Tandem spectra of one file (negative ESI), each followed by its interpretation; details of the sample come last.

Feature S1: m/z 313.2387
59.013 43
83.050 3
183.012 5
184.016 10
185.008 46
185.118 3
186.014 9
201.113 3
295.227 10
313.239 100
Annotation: Tentative composition C18H33O4-. This spectrum alone may not be enough to confirm it.

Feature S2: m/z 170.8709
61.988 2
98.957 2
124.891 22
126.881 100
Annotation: Likely inorganic or metal-containing ion.

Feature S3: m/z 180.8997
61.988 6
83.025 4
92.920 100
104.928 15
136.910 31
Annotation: Likely inorganic or metal-containing ion.

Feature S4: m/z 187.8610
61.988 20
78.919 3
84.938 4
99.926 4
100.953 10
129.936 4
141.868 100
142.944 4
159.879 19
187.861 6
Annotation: Likely inorganic or metal-containing ion.

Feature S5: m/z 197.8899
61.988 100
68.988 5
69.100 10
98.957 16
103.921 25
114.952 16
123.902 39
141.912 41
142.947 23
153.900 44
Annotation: Likely inorganic or metal-containing ion.

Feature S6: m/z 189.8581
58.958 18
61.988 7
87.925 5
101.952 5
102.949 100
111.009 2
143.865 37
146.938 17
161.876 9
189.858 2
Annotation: Likely inorganic or metal-containing ion.

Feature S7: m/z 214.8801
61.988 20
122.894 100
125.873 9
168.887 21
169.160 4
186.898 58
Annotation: Likely inorganic or metal-containing ion.

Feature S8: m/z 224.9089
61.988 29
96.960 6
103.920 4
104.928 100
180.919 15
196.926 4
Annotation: Likely inorganic or metal-containing ion.

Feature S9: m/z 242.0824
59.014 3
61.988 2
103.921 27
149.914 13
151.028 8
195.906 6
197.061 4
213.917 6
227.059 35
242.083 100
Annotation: Likely formula C14H13NO3 ([M-H]-, ion C14H12NO3-).

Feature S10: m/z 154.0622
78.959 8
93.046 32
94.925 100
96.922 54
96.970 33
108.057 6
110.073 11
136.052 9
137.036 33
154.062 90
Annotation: Ion formula C6H8N3O2-; adduct and structure open.

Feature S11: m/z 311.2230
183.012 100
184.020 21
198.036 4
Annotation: Ion formula C18H31O4-; adduct and structure open.

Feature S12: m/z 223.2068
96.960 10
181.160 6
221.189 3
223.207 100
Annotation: Tentative composition C15H27O-.

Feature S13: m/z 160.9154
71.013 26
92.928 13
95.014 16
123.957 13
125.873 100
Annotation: Likely inorganic or metal-containing ion.

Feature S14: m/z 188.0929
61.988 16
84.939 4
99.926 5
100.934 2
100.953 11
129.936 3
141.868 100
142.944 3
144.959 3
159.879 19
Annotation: Tentative composition C8H14NO4-. This spectrum alone may not be enough to confirm it. Much of the strong signal is not assigned to this ion.

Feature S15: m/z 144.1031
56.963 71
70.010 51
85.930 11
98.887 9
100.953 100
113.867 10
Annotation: Tentative composition C7H14NO2-.
